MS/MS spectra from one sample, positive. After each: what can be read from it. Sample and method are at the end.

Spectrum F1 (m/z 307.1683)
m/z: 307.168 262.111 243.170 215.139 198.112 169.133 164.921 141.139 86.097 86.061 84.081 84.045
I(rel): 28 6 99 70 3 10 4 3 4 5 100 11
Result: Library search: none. Formula candidates: C13H27N2O4S+ 0.81. The first would be C13H26N2O4S as [M+H]+. Assuming C13H27N2O4S+: peaks explained: 262.111 C11H20NO4S+, 243.170 C12H23N2O3+, 215.139 C10H19N2O3+, 169.133 C9H17N2O+, 86.097 C5H12N+, 86.061 C4H8NO+, 84.081 C5H10N+, 84.045 C4H6NO+. Retention time: 1.6 min.

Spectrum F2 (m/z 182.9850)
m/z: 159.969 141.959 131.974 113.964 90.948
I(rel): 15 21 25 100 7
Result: Reads as inorganic or metal-containing ion. Retention time: 1.5 min.

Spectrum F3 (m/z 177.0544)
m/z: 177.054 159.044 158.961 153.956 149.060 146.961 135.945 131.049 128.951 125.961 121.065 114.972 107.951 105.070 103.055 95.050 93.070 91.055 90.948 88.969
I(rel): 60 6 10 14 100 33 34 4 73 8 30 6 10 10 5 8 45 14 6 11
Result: Ion formula probably C10H9O3+. Retention time: 1.6 min.
Assigned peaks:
91.055 C7H7+
93.070 C7H9+
95.050 C6H7O+
103.055 C8H7+
105.070 C8H9+
121.065 C8H9O+
149.060 C9H9O2+
159.044 C10H7O2+
177.054 precursor

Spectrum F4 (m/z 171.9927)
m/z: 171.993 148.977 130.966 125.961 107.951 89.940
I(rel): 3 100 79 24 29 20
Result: Reads as inorganic or metal-containing ion. Retention time: 1.5 min.

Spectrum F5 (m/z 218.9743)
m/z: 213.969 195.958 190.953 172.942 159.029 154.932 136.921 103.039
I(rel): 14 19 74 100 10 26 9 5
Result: Reads as inorganic or metal-containing ion. Retention time: 1.6 min.

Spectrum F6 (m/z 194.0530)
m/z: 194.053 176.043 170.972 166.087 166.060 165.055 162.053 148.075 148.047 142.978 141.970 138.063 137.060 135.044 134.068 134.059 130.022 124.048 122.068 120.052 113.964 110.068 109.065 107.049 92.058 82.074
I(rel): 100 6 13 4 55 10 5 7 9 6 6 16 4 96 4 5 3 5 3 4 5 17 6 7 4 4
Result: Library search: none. No formula scored well. Mass differences fit CO to 166.060. Retention time: 1.5 min.

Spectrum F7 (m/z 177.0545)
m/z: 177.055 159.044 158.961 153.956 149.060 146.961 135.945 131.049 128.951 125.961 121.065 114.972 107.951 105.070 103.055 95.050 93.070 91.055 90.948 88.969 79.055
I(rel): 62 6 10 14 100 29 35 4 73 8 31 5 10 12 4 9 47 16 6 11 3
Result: Ion formula probably C10H9O3+. Retention time: 1.5 min.
Assigned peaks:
91.055 C7H7+
93.070 C7H9+
95.050 C6H7O+
103.055 C8H7+
105.070 C8H9+
121.065 C8H9O+
131.049 C9H7O+
149.060 C9H9O2+
159.044 C10H7O2+
177.055 precursor

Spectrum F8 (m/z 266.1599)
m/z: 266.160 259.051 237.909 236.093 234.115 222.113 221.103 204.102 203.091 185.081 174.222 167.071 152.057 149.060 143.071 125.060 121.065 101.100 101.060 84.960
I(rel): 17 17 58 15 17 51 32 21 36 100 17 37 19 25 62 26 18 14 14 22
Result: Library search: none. No formula scored well. Mass differences fit C2H7N to 221.103. Retention time: 1.5 min.

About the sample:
Species: Stachytarpheta cayennensis
MS platform: Q Exactive
Latitude and longitude as deposited: 21.62 N, 158.01 W
Extract: methanol-water (4:1)
Material: plant
Method: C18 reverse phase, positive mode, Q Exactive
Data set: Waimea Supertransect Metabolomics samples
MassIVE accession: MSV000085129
